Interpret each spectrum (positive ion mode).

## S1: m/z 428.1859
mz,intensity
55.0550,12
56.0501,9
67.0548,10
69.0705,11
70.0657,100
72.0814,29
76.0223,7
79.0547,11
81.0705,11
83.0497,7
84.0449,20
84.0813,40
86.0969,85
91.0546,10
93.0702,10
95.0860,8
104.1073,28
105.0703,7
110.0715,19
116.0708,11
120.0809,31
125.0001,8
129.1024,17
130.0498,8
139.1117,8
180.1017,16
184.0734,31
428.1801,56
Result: Formula candidates: C27H26NO4+ (score 0.74, explains 91%). Under C27H26NO4+: assigned ions: 180.1017 C10H14NO2+, 139.1117 C9H15O+, 130.0498 C5H8NO3+, 120.0809 C8H10N+, 116.0708 C5H10NO2+, 105.0703 C8H9+, 104.1073 C5H14NO+, 95.0860 C7H11+, 93.0702 C7H9+, 91.0546 C7H7+, 86.0969 C5H12N+, 84.0813 C5H10N+, 84.0449 C4H6NO+, 83.0497 C5H7O+, 81.0705 C6H9+, 79.0547 C6H7+, 72.0814 C4H10N+, 70.0657 C4H8N+, 69.0705 C5H9+, 67.0548 C5H7+, 56.0501 C3H6N+, 55.0550 C4H7+. tR 2.4 min.

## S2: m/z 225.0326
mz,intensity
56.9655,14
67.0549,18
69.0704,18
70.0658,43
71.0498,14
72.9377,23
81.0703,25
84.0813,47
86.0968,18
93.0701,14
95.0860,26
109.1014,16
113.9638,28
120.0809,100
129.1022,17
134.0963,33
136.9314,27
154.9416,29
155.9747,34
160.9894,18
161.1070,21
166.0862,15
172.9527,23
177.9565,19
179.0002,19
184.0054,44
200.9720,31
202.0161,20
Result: Small ions: 93.0701 C7H9+, 81.0703 C6H9+, 71.0498 C4H7O+, 67.0549 C5H7+. tR 1.6 min.

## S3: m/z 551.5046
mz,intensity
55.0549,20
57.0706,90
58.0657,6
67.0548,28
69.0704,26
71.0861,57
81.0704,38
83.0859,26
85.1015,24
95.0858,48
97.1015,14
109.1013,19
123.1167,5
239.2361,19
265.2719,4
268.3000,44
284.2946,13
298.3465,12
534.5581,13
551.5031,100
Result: Tentative composition C35H67O4+. tR 4.9 min.
Fragment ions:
- 551.5031: precursor
- 123.1167: C9H15+
- 109.1013: C8H13+
- 97.1015: C7H13+
- 95.0858: C7H11+
- 85.1015: C6H13+
- 83.0859: C6H11+
- 81.0704: C6H9+
- 71.0861: C5H11+
- 69.0704: C5H9+
- 67.0548: C5H7+
- 57.0706: C4H9+
- 55.0549: C4H7+

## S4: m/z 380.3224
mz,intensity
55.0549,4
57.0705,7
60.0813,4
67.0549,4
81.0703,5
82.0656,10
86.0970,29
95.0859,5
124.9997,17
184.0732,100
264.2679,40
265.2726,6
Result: Small ions: 95.0859 C7H11+, 86.0970 C5H12N+, 82.0656 C5H8N+, 57.0705 C4H9+. tR 5.4 min.

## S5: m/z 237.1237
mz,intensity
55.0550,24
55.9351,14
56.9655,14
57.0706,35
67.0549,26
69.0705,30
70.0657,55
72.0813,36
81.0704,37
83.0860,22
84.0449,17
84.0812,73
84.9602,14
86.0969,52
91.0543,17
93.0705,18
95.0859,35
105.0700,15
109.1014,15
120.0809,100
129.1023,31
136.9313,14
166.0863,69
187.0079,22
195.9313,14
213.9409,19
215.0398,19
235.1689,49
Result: Tentative composition C12H17N2O3+. Estimated probability 0.54. tR 1.6 min.
Fragment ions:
- 166.0863: C9H12NO2+ (C3H5NO lost)
- 129.1023: C6H13N2O+ (C6H4O2 lost)
- 120.0809: C8H10N+ (C4H7NO3 lost)
- 109.1014: C8H13+ (C4H4N2O3 lost)
- 105.0700: C8H9+ (C4H8N2O3 lost)
- 95.0859: C7H11+ (C5H6N2O3 lost)
- 93.0705: C7H9+ (C5H8N2O3 lost)
- 91.0543: C7H7+ (C5H10N2O3 lost)
- 86.0969: C5H12N+ (C7H5NO3 lost)
- 84.0812: C5H10N+ (C7H7NO3 lost)
- 84.0449: C4H6NO+ (C8H11NO2 lost)
- 83.0860: C6H11+ (C6H6N2O3 lost)
- 81.0704: C6H9+ (C6H8N2O3 lost)
- 72.0813: C4H10N+ (C8H7NO3 lost)
- 70.0657: C4H8N+ (C8H9NO3 lost)
- 69.0705: C5H9+ (C7H8N2O3 lost)
- 67.0549: C5H7+ (C7H10N2O3 lost)
- 57.0706: C4H9+ (C8H8N2O3 lost)
- 55.0550: C4H7+ (C8H10N2O3 lost)

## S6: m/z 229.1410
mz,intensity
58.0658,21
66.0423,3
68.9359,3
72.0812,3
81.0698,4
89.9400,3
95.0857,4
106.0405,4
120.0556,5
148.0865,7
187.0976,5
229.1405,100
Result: Small ions: 148.0865 C8H10N3+, 120.0556 C6H6N3+, 72.0812 C4H10N+. Formula candidates: C8H17N6O2+ (score 0.26, explains 69%). tR 5.4 min.

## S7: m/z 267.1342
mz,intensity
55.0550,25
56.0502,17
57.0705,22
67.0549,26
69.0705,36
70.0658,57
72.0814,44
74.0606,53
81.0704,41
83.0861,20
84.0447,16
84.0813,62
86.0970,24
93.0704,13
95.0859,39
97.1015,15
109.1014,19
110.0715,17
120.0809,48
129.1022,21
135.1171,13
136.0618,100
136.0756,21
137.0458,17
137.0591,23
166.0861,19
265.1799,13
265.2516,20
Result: Tentative composition C13H19N2O4+. Estimated probability 0.52. tR 1.3 min.
Fragment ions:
- 166.0861: C9H12NO2+ (C4H7NO2 lost)
- 137.0591: C8H9O2+ (C5H10N2O2 lost)
- 136.0756: C8H10NO+ (C5H9NO3 lost)
- 135.1171: C10H15+ (C3H4N2O4 lost)
- 129.1022: C6H13N2O+ (C7H6O3 lost)
- 120.0809: C8H10N+ (C5H9NO4 lost)
- 109.1014: C8H13+ (C5H6N2O4 lost)
- 97.1015: C7H13+ (C6H6N2O4 lost)
- 95.0859: C7H11+ (C6H8N2O4 lost)
- 93.0704: C7H9+ (C6H10N2O4 lost)
- 86.0970: C5H12N+ (C8H7NO4 lost)
- 84.0813: C5H10N+ (C8H9NO4 lost)
- 84.0447: C4H6NO+ (C9H13NO3 lost)
- 83.0861: C6H11+ (C7H8N2O4 lost)
- 81.0704: C6H9+ (C7H10N2O4 lost)
- 74.0606: C3H8NO+ (C10H11NO3 lost)
- 72.0814: C4H10N+ (C9H9NO4 lost)
- 70.0658: C4H8N+ (C9H11NO4 lost)
- 69.0705: C5H9+ (C8H10N2O4 lost)
- 67.0549: C5H7+
- 57.0705: C4H9+
- 56.0502: C3H6N+
- 55.0550: C4H7+

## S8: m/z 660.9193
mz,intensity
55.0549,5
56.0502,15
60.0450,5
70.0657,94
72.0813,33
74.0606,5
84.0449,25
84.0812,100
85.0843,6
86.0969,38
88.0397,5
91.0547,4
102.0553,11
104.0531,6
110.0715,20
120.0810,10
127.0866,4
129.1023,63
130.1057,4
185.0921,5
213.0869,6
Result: Small ions: 120.0810 C8H10N+, 110.0715 C5H8N3+, 102.0553 C4H8NO2+, 86.0969 C5H12N+, 84.0812 C5H10N+, 84.0449 C4H6NO+, 72.0813 C4H10N+, 70.0657 C4H8N+, 56.0502 C3H6N+. Possible markers: 110.0715 (histidine immonium), 86.0969 (leucine or isoleucine immonium), 84.0812 (lysine or pipecolate immonium). tR 6.1 min.

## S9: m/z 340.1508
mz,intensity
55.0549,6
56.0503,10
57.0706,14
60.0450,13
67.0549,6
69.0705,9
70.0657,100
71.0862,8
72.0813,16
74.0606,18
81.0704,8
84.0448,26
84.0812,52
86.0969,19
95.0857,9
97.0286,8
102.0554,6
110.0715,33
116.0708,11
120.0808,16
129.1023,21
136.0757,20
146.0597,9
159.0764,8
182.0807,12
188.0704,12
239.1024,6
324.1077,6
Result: Tentatively Ser-Ser-Phe, NC(CO)C(=O)NC(CO)C(=O)NC(Cc1ccccc1)C(=O)O or a related isomer (C15H21N3O6, [M+H]+). This scan alone may not settle the call. Estimated probability 0.51. tR 0.7 min.
Fragment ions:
- 239.1024: C11H15N2O4+ (C4H7NO2 lost)
- 188.0704: C11H10NO2+ (C4H12N2O4 lost)
- 182.0807: C9H12NO3+ (C6H10N2O3 lost)
- 159.0764: C6H11N2O3+ (C9H11NO3 lost)
- 146.0597: C9H8NO+ (C6H14N2O5 lost)
- 136.0757: C8H10NO+
- 129.1023: C6H13N2O+
- 120.0808: C8H10N+
- 116.0708: C5H10NO2+
- 110.0715: C5H8N3+
- 102.0554: C4H8NO2+
- 97.0286: C5H5O2+
- 95.0857: C7H11+
- 86.0969: C5H12N+
- 84.0812: C5H10N+
- 84.0448: C4H6NO+
- 81.0704: C6H9+
- 74.0606: C3H8NO+
- 72.0813: C4H10N+
- 71.0862: C5H11+
- 70.0657: C4H8N+
- 69.0705: C5H9+
- 67.0549: C5H7+
- 60.0450: C2H6NO+
- 57.0706: C4H9+
- 56.0503: C3H6N+
- 55.0549: C4H7+
Possible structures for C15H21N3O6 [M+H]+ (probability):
- Ser-Ser-Phe, NC(CO)C(=O)NC(CO)C(=O)NC(Cc1ccccc1)C(=O)O, p=38%
- not listed, p=62%

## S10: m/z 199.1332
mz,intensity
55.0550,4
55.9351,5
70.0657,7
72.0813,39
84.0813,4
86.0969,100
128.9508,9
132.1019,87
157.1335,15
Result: No annotation. tR 0.9 min.

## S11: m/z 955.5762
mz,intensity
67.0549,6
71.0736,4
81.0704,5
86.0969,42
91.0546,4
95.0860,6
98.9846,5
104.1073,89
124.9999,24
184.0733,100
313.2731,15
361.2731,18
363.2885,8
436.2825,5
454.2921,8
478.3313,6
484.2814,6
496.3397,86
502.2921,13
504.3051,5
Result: A weak lead: LPE 18:2, C23H44NO7P, [2M+H]+. Another ion of the same compound would help confirm this. Estimated probability 0.52. tR 2.9 min.
Fragment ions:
- 496.3397: C24H51NO7P+
- 436.2825: C21H43NO6P+
- 363.2885: C23H39O3+
- 361.2731: C23H37O3+
- 313.2731: C19H37O3+
- 184.0733: C5H15NO4P+
- 124.9999: C2H6O4P+
- 104.1073: C5H14NO+
- 98.9846: H4O4P+
- 95.0860: C7H11+
- 91.0546: C7H7+
- 86.0969: C5H12N+
- 81.0704: C6H9+
- 67.0549: C5H7+

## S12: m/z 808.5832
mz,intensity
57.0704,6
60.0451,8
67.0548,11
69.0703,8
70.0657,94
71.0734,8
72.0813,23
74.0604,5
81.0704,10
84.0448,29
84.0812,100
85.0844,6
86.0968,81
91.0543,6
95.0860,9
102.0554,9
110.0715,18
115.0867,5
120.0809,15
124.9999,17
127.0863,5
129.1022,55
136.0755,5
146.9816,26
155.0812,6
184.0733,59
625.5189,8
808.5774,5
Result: Small ions: 120.0809 C8H10N+, 115.0867 C5H11N2O+, 110.0715 C5H8N3+, 102.0554 C4H8NO2+, 95.0860 C7H11+, 91.0543 C7H7+, 86.0968 C5H12N+, 84.0812 C5H10N+, 84.0448 C4H6NO+, 81.0704 C6H9+, 72.0813 C4H10N+, 70.0657 C4H8N+, 69.0703 C5H9+, 67.0548 C5H7+, 60.0451 C2H6NO+, 57.0704 C4H9+. Possible markers: 120.0809 (phenylalanine immonium), 110.0715 (histidine immonium), 84.0812 (lysine or pipecolate immonium). tR 6.0 min.

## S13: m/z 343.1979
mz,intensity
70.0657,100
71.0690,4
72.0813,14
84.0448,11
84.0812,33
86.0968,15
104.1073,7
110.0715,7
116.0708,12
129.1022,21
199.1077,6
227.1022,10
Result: Likely formula C15H26N4O5 ([M+H]+, ion C15H27N4O5+). This scan alone may not settle the call. Estimated probability 0.91. tR 0.5 min.
Fragment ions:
- 227.1022: C10H15N2O4+ (C5H12N2O lost)
- 199.1077: C9H15N2O3+ (C6H12N2O2 lost)
- 129.1022: C6H13N2O+
- 116.0708: C5H10NO2+
- 110.0715: C5H8N3+
- 104.1073: C5H14NO+
- 86.0968: C5H12N+
- 84.0812: C5H10N+
- 84.0448: C4H6NO+
- 72.0813: C4H10N+
- 70.0657: C4H8N+
Possible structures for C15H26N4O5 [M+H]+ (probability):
- Leu-Asn-Pro, CC(C)CC(N)C(=O)NC(CC(N)=O)C(=O)N1CCCC1C(=O)O, p=5%
- Gln-Val-Pro, CC(C)C(NC(=O)C(N)CCC(N)=O)C(=O)N1CCCC1C(=O)O, p=3%
- Asn-Ile-Pro, CCC(C)C(NC(=O)C(N)CC(N)=O)C(=O)N1CCCC1C(=O)O, p=3%
- not listed, p=89%

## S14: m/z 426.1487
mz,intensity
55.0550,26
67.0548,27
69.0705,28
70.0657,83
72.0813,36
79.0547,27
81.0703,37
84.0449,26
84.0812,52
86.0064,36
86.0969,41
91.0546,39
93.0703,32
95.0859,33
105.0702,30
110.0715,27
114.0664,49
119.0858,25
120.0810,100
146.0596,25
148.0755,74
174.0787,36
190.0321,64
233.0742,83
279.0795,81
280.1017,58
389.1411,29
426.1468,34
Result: Formula candidates: C22H24N3O4S+ (score 0.71, explains 100%). The first would be C22H23N3O4S as [M+H]+. Under C22H24N3O4S+: fragments: 280.1017 C14H18NO3S+, 279.0795 C13H15N2O3S+, 233.0742 C12H13N2OS+, 190.0321 C10H8NOS+, 148.0755 C9H10NO+, 146.0596 C9H8NO+, 120.0810 C8H10N+, 119.0858 C9H11+, 114.0664 C4H8N3O+, 110.0715 C5H8N3+, 105.0702 C8H9+, 95.0859 C7H11+, 93.0703 C7H9+, 91.0546 C7H7+, 86.0969 C5H12N+, 86.0064 C3H4NS+, 84.0812 C5H10N+, 84.0449 C4H6NO+, 81.0703 C6H9+, 79.0547 C6H7+, 72.0813 C4H10N+, 70.0657 C4H8N+, 69.0705 C5H9+, 67.0548 C5H7+, 55.0550 C4H7+. tR 2.5 min.

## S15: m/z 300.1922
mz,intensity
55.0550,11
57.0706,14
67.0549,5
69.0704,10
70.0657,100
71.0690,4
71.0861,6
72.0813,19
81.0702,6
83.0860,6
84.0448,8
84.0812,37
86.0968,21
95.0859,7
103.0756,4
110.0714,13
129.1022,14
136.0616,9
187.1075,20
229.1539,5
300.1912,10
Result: Likely formula C14H25N3O4 ([M+H]+, ion C14H26N3O4+). Estimated probability 0.75. tR 1.9 min.
Fragment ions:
- 300.1912: precursor
- 187.1075: C8H15N2O3+ (C6H11NO lost)
- 136.0616: C4H10NO4+ (C10H16N2 lost)
- 129.1022: C6H13N2O+ (C8H13NO3 lost)
- 110.0714: C5H8N3+ (C9H18O4 lost)
- 103.0756: C5H11O2+ (C9H15N3O2 lost)
- 95.0859: C7H11+
- 86.0968: C5H12N+
- 84.0812: C5H10N+
- 84.0448: C4H6NO+
- 83.0860: C6H11+
- 81.0702: C6H9+
- 72.0813: C4H10N+
- 71.0861: C5H11+
- 70.0657: C4H8N+
- 69.0704: C5H9+
- 67.0549: C5H7+
- 57.0706: C4H9+
- 55.0550: C4H7+

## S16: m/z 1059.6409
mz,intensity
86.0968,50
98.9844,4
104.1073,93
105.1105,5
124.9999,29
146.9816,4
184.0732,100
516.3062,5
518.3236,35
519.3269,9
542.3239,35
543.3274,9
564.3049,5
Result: A weak lead: LPE 22:4, C27H48NO7P, [2M+H]+. Another ion of the same compound would help confirm this. Estimated probability 0.69. tR 2.9 min.
Fragment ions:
- 184.0732: C5H15NO4P+
- 124.9999: C2H6O4P+
- 104.1073: C5H14NO+
- 98.9844: H4O4P+
- 86.0968: C5H12N+

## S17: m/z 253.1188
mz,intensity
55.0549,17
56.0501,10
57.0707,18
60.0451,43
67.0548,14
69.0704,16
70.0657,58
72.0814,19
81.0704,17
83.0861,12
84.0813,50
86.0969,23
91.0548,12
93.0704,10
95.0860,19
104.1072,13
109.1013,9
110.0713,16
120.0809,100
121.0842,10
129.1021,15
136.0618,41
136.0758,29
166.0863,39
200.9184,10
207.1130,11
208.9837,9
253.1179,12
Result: [M+H]+ of C12H16N2O4; probably Ser-phe, NC(CO)C(=O)NC(Cc1ccccc1)C(=O)O or a near isomer. Estimated probability 0.74. tR 1.8 min.
Fragment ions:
- 253.1179: precursor
- 207.1130: C11H15N2O2+ (CH2O2 lost)
- 166.0863: C9H12NO2+ (C3H5NO2 lost)
- 136.0758: C8H10NO+ (C4H7NO3 lost)
- 136.0618: C4H10NO4+ (C8H7N lost)
- 129.1021: C6H13N2O+ (C6H4O3 lost)
- 120.0809: C8H10N+ (C4H7NO4 lost)
- 109.1013: C8H13+ (C4H4N2O4 lost)
- 95.0860: C7H11+ (C5H6N2O4 lost)
- 93.0704: C7H9+ (C5H8N2O4 lost)
- 91.0548: C7H7+ (C5H10N2O4 lost)
- 86.0969: C5H12N+ (C7H5NO4 lost)
- 84.0813: C5H10N+ (C7H7NO4 lost)
- 83.0861: C6H11+ (C6H6N2O4 lost)
- 81.0704: C6H9+ (C6H8N2O4 lost)
- 72.0814: C4H10N+ (C8H7NO4 lost)
- 70.0657: C4H8N+ (C8H9NO4 lost)
- 69.0704: C5H9+ (C7H8N2O4 lost)
- 67.0548: C5H7+ (C7H10N2O4 lost)
- 60.0451: C2H6NO+ (C10H11NO3 lost)
- 57.0707: C4H9+ (C8H8N2O4 lost)
- 56.0501: C3H6N+ (C9H11NO4 lost)
- 55.0549: C4H7+ (C8H10N2O4 lost)
Possible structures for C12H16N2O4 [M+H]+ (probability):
- Ser-phe, NC(CO)C(=O)NC(Cc1ccccc1)C(=O)O, p=74%
- not listed, p=26%

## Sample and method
Source: Mus musculus
Mass spectrometer: Q Exactive Plus
Treatment: none (uninfected)
Time: 10 days of treatment
Intestine segment position: B
Material: large intestine tissue
Health: uninfected
Title: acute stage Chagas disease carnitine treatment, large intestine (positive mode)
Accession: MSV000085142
